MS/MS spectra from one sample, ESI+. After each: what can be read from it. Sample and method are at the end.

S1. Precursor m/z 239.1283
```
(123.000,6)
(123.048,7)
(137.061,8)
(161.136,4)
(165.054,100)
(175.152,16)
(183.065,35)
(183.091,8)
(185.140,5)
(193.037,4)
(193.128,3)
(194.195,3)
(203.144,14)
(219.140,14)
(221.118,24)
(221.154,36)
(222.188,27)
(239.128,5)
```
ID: Neutral losses: H2O to 221.118, C4H8 to 183.065. No confident formula. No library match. RT 18.4 min.

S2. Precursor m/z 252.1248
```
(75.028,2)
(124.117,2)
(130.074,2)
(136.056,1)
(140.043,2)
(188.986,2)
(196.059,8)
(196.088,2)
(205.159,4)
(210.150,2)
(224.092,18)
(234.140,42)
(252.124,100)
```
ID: Tentative composition C13H18NO4+. RT 18.4 min.

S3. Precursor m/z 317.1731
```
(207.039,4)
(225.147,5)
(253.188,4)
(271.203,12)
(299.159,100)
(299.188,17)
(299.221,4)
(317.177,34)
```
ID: Ion formula C17H26NaO4+; adduct and structure open. This ion alone may not settle the call. RT 18.4 min.

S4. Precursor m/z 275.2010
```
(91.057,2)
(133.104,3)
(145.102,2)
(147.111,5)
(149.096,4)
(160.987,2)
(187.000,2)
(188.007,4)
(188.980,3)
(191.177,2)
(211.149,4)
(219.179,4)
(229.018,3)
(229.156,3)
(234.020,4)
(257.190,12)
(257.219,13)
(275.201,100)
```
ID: Tentative composition C18H27O2+. RT 18.4 min.

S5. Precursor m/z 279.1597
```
(149.024,100) [C8H5O3+]
(161.100,3)
(201.051,3)
(205.087,14) [C12H13O3+ (C4H10O lost)]
(221.154,4)
(279.161,22) [C16H23O4+ precursor]
```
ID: [M+H]+ of C16H22O4; a weak lead is Dibutyl phthalate, CCCCOC(=O)c1ccccc1C(=O)OCCCC or something close to it. Likely class: Benzene and substituted derivatives. Confidence 0.60. RT 18.4 min.
Ranked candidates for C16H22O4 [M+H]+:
Dibutyl phthalate, CCCCOC(=O)c1ccccc1C(=O)OCCCC 0.39
Diisobutyl phthalate, CC(C)COC(=O)c1ccccc1C(=O)OCC(C)C 0.07
Octyl hydrogen phthalate, CCCCCCCCOC(=O)c1ccccc1C(=O)O 0.06
Butyl isobutyl phthalate, CCCCOC(=O)c1ccccc1C(=O)OCC(C)C 0.06
2-O-butan-2-yl 1-O-butyl benzene-1,2-dicarboxylate, CCCCOC(=O)c1ccccc1C(=O)OC(C)CC 0.03
something else 0.39

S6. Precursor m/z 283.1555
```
(119.041,9)
(127.041,4)
(149.099,3)
(151.109,4)
(209.117,23) [C12H17O3+ (C3H6O2 lost)]
(223.135,12) [C13H19O3+ (C2H4O2 lost)]
(233.116,25) [C14H17O3+ (CH6O2 lost)]
(236.986,4)
(237.105,4)
(237.166,4)
(247.175,4)
(247.251,4)
(251.130,100) [C14H19O4+ (CH4O lost)]
(259.062,4)
(265.114,5)
(265.176,21)
(265.210,5)
(283.153,57) [C15H23O5+ precursor]
```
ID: Tentative composition C15H23O5+. This scan alone may not settle the call. Confidence 0.81. RT 18.4 min.

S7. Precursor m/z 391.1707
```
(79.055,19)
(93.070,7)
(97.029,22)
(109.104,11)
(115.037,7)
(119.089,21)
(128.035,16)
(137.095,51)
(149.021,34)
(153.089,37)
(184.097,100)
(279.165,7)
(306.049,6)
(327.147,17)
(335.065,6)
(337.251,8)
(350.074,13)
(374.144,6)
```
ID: By mass alone: 93.070 C7H9+, 79.055 C6H7+. No confident formula. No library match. RT 18.4 min.

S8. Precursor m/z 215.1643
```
(71.051,12)
(95.085,7) [C7H11+]
(98.975,6)
(109.102,17) [C8H13+]
(127.111,100) [C8H15O+ (C4H8O2 lost)]
(129.005,12)
(140.998,9)
(142.003,11)
(151.148,9) [C11H19+ (CH2O2 + H2O lost)]
(157.035,18)
(158.028,22)
(159.032,43)
(174.022,8)
(179.142,16) [C12H19O+ (2 H2O lost)]
(197.070,6)
(197.140,9)
(197.153,8) [C12H21O2+ (H2O lost)]
(215.162,44)
```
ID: Tentative composition C12H23O3+. Confidence 0.68. RT 18.4 min.

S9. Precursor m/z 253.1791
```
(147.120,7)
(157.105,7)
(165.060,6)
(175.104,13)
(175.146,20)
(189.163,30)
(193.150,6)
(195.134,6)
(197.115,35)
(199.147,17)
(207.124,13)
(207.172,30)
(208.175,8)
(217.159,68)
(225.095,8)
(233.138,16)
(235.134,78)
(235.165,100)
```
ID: Tentative composition C15H25O3+. RT 18.4 min.

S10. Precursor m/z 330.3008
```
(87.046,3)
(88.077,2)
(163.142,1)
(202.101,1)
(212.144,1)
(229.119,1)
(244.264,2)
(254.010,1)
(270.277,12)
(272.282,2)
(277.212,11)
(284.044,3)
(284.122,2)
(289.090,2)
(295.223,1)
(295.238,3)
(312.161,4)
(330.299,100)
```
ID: Tentative composition C19H40NO3+. RT 18.4 min.

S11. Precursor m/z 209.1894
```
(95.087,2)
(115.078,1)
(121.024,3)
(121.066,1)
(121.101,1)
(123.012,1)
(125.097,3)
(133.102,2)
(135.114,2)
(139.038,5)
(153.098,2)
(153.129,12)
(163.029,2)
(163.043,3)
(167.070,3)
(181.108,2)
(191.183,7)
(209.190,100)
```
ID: Tentative composition C14H25O+. RT 18.5 min.

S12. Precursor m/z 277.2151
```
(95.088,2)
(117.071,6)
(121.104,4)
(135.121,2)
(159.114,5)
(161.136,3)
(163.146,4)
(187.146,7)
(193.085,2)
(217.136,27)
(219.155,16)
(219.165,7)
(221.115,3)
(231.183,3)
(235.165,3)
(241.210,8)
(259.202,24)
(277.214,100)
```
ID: Tentative composition C18H29O2+. This ion alone may not settle the call. RT 18.5 min.

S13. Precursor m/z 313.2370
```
(67.062,6)
(71.049,5) [C4H7O+]
(81.067,5)
(91.053,6) [C7H7+]
(95.087,10) [C7H11+]
(121.102,8) [C9H13+]
(135.119,11)
(147.120,6)
(161.130,5)
(171.115,8)
(173.135,18)
(185.130,12)
(189.164,5)
(209.150,13)
(241.196,13) [C18H25+ (H8O4 lost)]
(259.196,9)
(277.217,100) [C18H29O2+ (2 H2O lost)]
(295.225,30) [C18H31O3+ (H2O lost)]
```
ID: C18H33O4+; most likely C18H32O4 as [M+H]+. No structure assigned. Confidence 0.80. RT 18.5 min.

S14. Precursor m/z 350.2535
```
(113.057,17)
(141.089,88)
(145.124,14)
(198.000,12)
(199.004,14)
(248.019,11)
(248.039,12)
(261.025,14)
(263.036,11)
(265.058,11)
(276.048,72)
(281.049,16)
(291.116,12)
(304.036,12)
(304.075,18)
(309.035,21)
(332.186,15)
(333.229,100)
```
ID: Ion formula C17H36NO6+; adduct and structure open. This scan alone may not settle the call. RT 18.5 min.

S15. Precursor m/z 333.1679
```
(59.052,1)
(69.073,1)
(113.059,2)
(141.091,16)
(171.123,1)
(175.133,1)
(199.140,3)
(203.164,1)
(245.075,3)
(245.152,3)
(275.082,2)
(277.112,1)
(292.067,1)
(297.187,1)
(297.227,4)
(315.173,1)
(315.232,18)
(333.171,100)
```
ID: Tentative composition C17H26NaO5+. This ion alone may not settle the call. RT 18.6 min.

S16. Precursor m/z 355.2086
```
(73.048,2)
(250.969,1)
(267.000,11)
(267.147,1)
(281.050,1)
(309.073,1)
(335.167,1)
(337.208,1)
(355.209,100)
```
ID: Ion formula C17H32NaO6+; adduct and structure open. This ion alone may not settle the call. RT 18.6 min.

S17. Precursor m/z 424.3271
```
(57.036,14)
(59.051,10)
(69.071,4)
(99.079,28) [C6H11O+]
(101.096,9) [C6H13O+]
(115.076,5) [C6H11O2+]
(117.094,3)
(157.121,100) [C9H17O2+]
(175.134,8) [C9H19O3+]
(215.161,3)
(215.168,14)
(336.120,4)
(406.331,13)
(407.261,6)
(407.295,79)
(407.317,15)
```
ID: C21H46NO7+; most likely C21H42O7 as [M+NH4]+. No structure assigned. This scan alone may not settle the call. Confidence 0.85. RT 18.6 min.
Ranked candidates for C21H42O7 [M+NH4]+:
C=CCOCC(C)OCC(C)OCC(C)OCC(C)OCC(C)OCC(C)O 0.39
1,5,9,13,17,21,25-heptaoxacyclooctacosane, C1COCCCOCCCOCCCOCCCOCCCOCCCOC1 0.03
something else 0.58

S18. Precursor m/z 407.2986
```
(57.036,52)
(59.051,11)
(99.082,56) [C6H11O+]
(115.077,7) [C6H11O2+]
(115.083,5)
(117.093,7)
(157.123,100) [C9H17O2+]
(159.136,9)
(215.162,9)
(233.182,5)
(245.153,5)
(251.186,5) [C12H27O5+]
(273.118,19)
(319.122,10)
(361.132,8)
(361.151,7)
(366.152,6)
(371.157,5)
```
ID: Tentative composition C21H43O7+. This ion alone may not settle the call. Confidence 0.70. RT 18.6 min.

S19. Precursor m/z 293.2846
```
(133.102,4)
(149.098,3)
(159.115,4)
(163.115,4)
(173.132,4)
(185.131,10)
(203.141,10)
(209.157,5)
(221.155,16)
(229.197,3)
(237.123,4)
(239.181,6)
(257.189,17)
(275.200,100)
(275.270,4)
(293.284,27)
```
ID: Tentative composition C20H37O+. This scan alone may not settle the call. Much of the strong signal is not assigned to this ion. RT 18.6 min.

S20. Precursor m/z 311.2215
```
(159.115,7)
(163.109,15)
(185.124,8)
(191.144,13) [C13H19O+]
(201.158,7)
(203.140,9)
(209.116,13) [C12H17O3+]
(209.130,8)
(211.128,10)
(219.173,15) [C15H23O+ (C3H8O3 lost)]
(221.152,7)
(223.173,9)
(237.114,31)
(239.184,7)
(275.201,88) [C18H27O2+ (2 H2O lost)]
(293.188,12)
(293.210,100) [C18H29O3+ (H2O lost)]
(311.222,35) [C18H31O4+ precursor]
```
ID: C18H31O4+; most likely C18H30O4 as [M+H]+. No structure assigned. Confidence 0.84. RT 18.6 min.

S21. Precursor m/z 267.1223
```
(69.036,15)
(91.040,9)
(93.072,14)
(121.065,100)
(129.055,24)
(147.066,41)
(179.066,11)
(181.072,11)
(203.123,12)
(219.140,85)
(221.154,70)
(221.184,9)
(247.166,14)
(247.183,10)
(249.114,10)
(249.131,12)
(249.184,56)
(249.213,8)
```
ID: Tentative composition C14H19O5+. This scan alone may not settle the call. RT 18.8 min.

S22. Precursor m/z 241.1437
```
(57.072,7)
(87.082,20)
(121.065,12) [C8H9O+]
(127.079,11)
(141.957,7)
(153.094,8)
(153.127,34) [C10H17O+ (C3H4O3 lost)]
(155.071,36) [C8H11O3+ (C5H10O lost)]
(177.163,15)
(181.124,100) [C11H17O2+ (C2H4O2 lost)]
(193.043,7)
(199.073,37)
(223.062,10)
(223.073,9)
(223.160,25)
(223.172,30)
(226.084,9)
(235.003,8)
```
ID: Tentative composition C13H21O4+. Confidence 0.80. RT 18.9 min.

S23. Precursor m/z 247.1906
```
(71.087,6) [C5H11+]
(85.102,3)
(95.086,4)
(137.132,4)
(155.142,45) [C10H19O+ (C3H8O3 lost)]
(173.153,7) [C10H21O2+ (C3H6O2 lost)]
(229.180,100) [C13H25O3+ (H2O lost)]
(245.170,4)
(247.191,14) [C13H27O4+ precursor]
```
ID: A weak lead: MG 10:0, C13H26O4, [M+H]+. Confidence 0.69. RT 18.9 min.

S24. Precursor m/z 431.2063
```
(111.046,4)
(129.054,5) [C6H9O3+]
(133.065,100) [C9H9O+]
(151.076,6) [C9H11O2+]
(297.137,24) [C15H21O6+]
(376.256,17)
(413.069,4)
(413.098,5)
```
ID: C24H31O7+; most likely C24H30O7 as [M+H]+. No structure assigned. Likely class: Benzene and substituted derivatives. Confidence 0.89. RT 19.0 min.

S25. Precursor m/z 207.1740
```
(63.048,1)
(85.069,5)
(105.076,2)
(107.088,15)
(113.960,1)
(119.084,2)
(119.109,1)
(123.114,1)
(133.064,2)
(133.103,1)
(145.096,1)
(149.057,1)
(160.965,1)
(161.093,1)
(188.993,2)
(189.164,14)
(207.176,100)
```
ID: Tentative composition C14H23O+. This scan alone may not settle the call. RT 19.0 min.

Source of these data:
Instrument: TripleTOF 5600
Study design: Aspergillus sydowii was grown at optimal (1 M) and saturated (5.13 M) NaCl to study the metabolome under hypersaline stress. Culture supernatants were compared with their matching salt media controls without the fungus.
Method: TripleTOF 5600+ positive, Phenyl-Hexyl nanoLC
Material: culture medium
Run type: medium control
Treatment: 5.13 M NaCl
Dataset: Untargeted Metabolomics of cell-free extracts from Aspergillus sydowii grown under low- and high-salt conditions
Tags: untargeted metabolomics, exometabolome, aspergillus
